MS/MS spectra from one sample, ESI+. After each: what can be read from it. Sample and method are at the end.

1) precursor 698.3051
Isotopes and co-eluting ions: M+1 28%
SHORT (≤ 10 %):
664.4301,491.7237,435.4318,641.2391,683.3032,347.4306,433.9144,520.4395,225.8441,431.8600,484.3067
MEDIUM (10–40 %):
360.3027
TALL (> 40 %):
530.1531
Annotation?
Candidate ion formulas, none certain: C30H54NO13P2+ (54% of fragment height). It comes off at 20.7 min. Collision energy 35.

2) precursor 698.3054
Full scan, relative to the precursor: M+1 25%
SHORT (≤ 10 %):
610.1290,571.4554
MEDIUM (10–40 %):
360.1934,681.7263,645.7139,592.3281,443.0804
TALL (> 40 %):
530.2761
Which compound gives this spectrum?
Candidate ion formulas, none certain: C30H54NO13P2+ (65% of fragment height). It comes off at 20.8 min. Collision energy 35.

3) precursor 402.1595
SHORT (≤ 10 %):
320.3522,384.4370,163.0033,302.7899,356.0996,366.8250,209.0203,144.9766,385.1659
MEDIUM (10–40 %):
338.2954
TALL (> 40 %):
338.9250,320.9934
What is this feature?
Ion formula probably C19H24N5O3S+. Much of the strong signal is not assigned to this ion. It comes off at 21.0 min. Collision energy 35.

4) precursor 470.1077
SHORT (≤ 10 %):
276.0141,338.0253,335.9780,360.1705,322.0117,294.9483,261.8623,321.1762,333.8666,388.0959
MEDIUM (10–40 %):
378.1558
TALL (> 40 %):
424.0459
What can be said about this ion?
Unknown. The spectrum may be mixed. It comes off at 21.5 min. Collision energy 35.

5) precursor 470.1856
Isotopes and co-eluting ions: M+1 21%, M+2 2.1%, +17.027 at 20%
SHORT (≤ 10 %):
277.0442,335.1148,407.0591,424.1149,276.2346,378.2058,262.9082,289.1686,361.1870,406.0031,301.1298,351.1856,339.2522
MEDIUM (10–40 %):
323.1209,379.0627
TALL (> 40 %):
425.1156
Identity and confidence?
Unassigned. It comes off at 21.6 min. Collision energy 35.

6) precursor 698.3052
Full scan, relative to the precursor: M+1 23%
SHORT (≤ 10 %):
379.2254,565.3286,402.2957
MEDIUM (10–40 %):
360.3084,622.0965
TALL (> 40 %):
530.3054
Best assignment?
Candidate ion formulas, none certain: C46H43F3NS+ (85% of fragment height). It comes off at 22.0 min. Collision energy 35.

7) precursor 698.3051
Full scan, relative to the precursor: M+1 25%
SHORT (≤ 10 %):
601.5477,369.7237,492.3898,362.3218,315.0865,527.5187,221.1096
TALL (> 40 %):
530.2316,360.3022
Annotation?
Candidate ion formulas, none certain: C30H54NO13P2+ (81% of fragment height). It comes off at 22.1 min. Collision energy 35.

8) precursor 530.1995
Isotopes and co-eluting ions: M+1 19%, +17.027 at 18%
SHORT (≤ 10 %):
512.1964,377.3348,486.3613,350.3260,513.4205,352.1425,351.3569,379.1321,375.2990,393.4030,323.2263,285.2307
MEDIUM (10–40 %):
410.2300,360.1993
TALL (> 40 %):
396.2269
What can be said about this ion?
Candidate ion formulas, none certain: C25H33NNaO10+ (61% of fragment height). The first would be C25H33NO10 as [M+Na]+. It comes off at 22.9 min. Collision energy 35.

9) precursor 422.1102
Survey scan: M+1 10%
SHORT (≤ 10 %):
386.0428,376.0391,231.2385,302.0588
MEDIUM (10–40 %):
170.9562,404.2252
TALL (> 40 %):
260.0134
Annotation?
Candidate ion formulas, none certain: C18H21N3O7P+ (68% of fragment height). It comes off at 23.3 min. Collision energy 35.

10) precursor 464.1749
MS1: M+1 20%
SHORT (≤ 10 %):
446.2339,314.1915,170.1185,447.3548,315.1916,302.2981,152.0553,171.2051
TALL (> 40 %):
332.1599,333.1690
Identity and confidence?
No annotation. It comes off at 23.6 min. Collision energy 35.

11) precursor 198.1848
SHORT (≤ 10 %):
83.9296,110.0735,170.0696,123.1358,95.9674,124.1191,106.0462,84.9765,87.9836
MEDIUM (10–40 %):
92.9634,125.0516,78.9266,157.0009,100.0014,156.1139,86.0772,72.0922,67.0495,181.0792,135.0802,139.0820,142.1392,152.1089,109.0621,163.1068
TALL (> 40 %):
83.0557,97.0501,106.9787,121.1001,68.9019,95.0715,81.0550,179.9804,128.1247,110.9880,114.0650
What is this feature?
Ion formula probably C12H24NO+. Much of the strong signal is not assigned to this ion. The spectrum may be mixed. It comes off at 23.7 min. Collision energy 35.

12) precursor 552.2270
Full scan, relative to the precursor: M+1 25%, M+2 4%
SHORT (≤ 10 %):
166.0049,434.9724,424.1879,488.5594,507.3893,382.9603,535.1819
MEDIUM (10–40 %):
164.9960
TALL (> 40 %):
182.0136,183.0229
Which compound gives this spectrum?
Not annotated. It comes off at 23.8 min. Collision energy 35.

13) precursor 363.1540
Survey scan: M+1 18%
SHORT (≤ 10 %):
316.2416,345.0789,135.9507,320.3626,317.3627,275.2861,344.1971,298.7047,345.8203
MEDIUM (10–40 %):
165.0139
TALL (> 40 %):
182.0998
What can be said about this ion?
Candidate ion formulas, none certain: C16H25F2N2O3S+ (48% of fragment height). The first would be C16H24F2N2O3S as [M+H]+. It comes off at 24.0 min. Collision energy 35.

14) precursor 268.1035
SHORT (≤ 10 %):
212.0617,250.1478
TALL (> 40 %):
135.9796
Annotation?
Ion formula probably C10H14N5O4+. A better scan would help confirm this. It comes off at 24.4 min. Collision energy 35.

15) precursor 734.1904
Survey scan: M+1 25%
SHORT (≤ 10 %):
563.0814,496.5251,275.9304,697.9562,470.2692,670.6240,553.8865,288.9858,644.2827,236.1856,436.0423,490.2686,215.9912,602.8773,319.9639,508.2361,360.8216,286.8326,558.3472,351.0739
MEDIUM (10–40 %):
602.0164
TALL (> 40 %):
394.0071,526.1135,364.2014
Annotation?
Candidate ion formulas, none certain: C25H42N3O18P2+ (73% of fragment height). It comes off at 24.9 min. Collision energy 35.

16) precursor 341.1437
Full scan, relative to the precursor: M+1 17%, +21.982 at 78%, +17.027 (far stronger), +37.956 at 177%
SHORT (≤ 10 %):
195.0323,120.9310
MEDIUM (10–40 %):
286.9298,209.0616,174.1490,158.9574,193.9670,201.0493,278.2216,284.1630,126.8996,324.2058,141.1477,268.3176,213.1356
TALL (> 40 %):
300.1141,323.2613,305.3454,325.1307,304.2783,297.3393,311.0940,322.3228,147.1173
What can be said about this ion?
Small ions: 147.1173 C11H15+. It comes off at 25.1 min. Collision energy 35.

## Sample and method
Listed for the study as a whole: Petroselinum crispum, blank sample
MS platform: LTQ-FT (Thermo Fisher Scientific)
Sample: tissue: root; cultivar: Paramount; treatment: cultivation shelf grown; organism: Petroselinum crispum
Project: LC-MS analysis of parsley
